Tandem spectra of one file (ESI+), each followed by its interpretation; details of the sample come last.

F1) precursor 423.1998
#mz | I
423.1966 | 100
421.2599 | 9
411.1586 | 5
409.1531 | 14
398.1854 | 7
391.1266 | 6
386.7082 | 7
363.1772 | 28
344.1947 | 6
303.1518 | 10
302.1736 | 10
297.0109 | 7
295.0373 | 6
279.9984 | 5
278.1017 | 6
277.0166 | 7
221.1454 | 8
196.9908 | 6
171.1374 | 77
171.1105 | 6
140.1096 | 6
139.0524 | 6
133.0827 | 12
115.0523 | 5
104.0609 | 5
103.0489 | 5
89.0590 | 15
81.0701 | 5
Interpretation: Losses from the precursor: C2H4O2 to 363.1772. Low-mass fragments fit 171.1374 C10H19O2+, 89.0590 C4H9O2+. Elutes at 241 s.

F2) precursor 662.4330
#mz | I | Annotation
662.4288 | 25 | C30H64NO14+ (precursor)
645.4040 | 11 | C30H61O14+ (loss of NH3)
327.1970 | 2 | 
275.1879 | 5 | 
221.1365 | 2 | 
187.1304 | 2 | 
177.1143 | 5 | 
144.1113 | 8 | 
143.1064 | 100 | C8H15O2+
133.0853 | 11 | C6H13O3+
99.0792 | 3 | 
89.0583 | 9 | 
Interpretation: [M+NH4]+ of C30H60O14, probably CCCCCC(=O)OCCOCCOCCOCCOCCOCCOCCOCCOCCOCCOCCOCCO. Class: Fatty Acyls. Estimated probability 0.73. Elutes at 203 s.
Structure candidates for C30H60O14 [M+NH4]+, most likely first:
- CCCCCC(=O)OCCOCCOCCOCCOCCOCCOCCOCCOCCOCCOCCOCCO, p=0.73
- none of these, p=0.27

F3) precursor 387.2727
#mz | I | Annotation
382.1357 | 3 | 
369.2229 | 4 | 
317.1969 | 3 | 
225.1243 | 5 | C14H18NaO+ (loss of C6H18N4O)
208.1323 | 3 | 
206.1331 | 10 | 
205.1864 | 4 | 
205.1304 | 100 | C10H18N2NaO+ (loss of C10H18N2O)
205.0916 | 6 | 
181.0378 | 4 | 
178.1187 | 9 | C9H17NNaO+
177.1285 | 3 | 
168.1090 | 3 | 
145.0774 | 3 | 
134.0877 | 4 | 
133.0860 | 17 | 
124.0823 | 8 | 
120.0775 | 3 | 
115.0796 | 3 | 
111.0749 | 5 | 
109.0614 | 3 | 
102.0907 | 5 | C5H12NO+
102.0672 | 3 | 
93.0743 | 3 | 
91.0235 | 4 | 
89.0571 | 18 | 
87.0411 | 6 | 
80.0539 | 4 | 
Interpretation: Composition C20H36N4NaO2+; not identified further. A better scan would help confirm this. Estimated probability 0.96. Elutes at 174 s.

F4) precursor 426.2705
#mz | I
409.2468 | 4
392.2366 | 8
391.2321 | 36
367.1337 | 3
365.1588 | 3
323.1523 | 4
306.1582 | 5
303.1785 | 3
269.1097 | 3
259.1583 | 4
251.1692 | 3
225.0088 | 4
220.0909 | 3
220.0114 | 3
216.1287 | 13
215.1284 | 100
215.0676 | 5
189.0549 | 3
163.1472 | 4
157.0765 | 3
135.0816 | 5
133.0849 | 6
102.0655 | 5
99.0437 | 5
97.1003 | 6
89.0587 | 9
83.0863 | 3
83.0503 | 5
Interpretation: Losses from the precursor: H2O + NH3 to 391.2321. Low-mass fragments fit 133.0849 C6H13O3+, 97.1003 C7H13+. Elutes at 178 s.

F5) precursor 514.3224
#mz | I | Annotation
514.3214 | 6 | C23H48NO11+ (precursor)
511.2916 | 2 | 
497.2921 | 8 | C23H45O11+ (loss of NH3)
480.2858 | 4 | 
479.2847 | 26 | 
435.2674 | 2 | 
391.2314 | 4 | 
347.2052 | 10 | 
304.1782 | 3 | 
303.1764 | 12 | 
260.1607 | 3 | 
259.1552 | 4 | 
216.1312 | 14 | 
215.1274 | 100 | C11H19O4+
197.1179 | 3 | 
188.0999 | 2 | 
177.1104 | 7 | C8H17O4+
166.0900 | 2 | 
144.0754 | 3 | 
133.0860 | 19 | C6H13O3+
125.0952 | 4 | C8H13O+
103.0729 | 3 | 
97.0983 | 4 | 
91.0546 | 3 | 
89.0592 | 13 | C4H9O2+
87.0431 | 6 | C4H7O2+
Interpretation: C23H48NO11+; most likely C23H44O11 as [M+NH4]+. No structure assigned. Estimated probability 0.78. Elutes at 182 s.

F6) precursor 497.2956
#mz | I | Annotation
479.2806 | 11 | 
391.2320 | 4 | C19H35O8+ (loss of C4H10O3)
347.2070 | 7 | 
327.2066 | 2 | 
303.1783 | 13 | C15H27O6+ (loss of C8H18O5)
259.1549 | 13 | 
216.1290 | 10 | 
215.1274 | 100 | C11H19O4+
197.1168 | 2 | 
177.1103 | 3 | 
133.0847 | 9 | C6H13O3+
97.1008 | 2 | 
89.0588 | 9 | C4H9O2+
Interpretation: C23H45O11+; most likely C23H44O11 as [M+H]+. No structure assigned. Estimated probability 0.85. Elutes at 181 s.
Structure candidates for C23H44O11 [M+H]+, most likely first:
- O=C(CCCCCCCC(=O)OCCOCCOCCOCCO)OCCOCCOCCO (in silico), p=0.08
- O=C(O)CCCCCCCC(=O)OCCOCCOCCOCCOCCOCCOCCO (in silico), p=0.05
- none of these, p=0.87

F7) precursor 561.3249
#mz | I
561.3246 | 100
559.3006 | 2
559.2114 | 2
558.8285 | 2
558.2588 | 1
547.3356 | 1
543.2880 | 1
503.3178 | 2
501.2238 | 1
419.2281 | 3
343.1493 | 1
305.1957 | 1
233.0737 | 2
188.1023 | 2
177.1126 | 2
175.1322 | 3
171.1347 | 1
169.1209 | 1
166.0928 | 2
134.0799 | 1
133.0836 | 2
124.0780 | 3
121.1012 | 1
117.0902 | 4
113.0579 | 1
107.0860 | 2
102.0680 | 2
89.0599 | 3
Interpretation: Low-mass fragments fit 121.1012 C9H13+, 117.0902 C6H13O2+. Elutes at 215 s.

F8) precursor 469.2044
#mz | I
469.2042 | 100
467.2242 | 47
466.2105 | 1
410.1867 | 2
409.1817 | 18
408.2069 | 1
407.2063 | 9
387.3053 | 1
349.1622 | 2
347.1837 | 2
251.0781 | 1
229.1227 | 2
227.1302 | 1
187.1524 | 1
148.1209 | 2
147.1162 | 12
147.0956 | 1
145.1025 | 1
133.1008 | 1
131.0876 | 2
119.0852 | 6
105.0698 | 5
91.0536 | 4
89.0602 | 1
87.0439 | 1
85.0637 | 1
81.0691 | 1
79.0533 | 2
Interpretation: Losses from the precursor: C2H4O2 to 409.1817. Low-mass fragments fit 147.1162 C11H15+, 119.0852 C9H11+, 105.0698 C8H9+, 91.0536 C7H7+. Elutes at 225 s.

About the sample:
Sample origin: Homo sapiens
Mass spectrometer: maXis
Method: maXis QTOF LC-MS
Data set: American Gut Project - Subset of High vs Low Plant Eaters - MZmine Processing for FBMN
Keywords: Metabolomics, Feature Based Molecular Networking
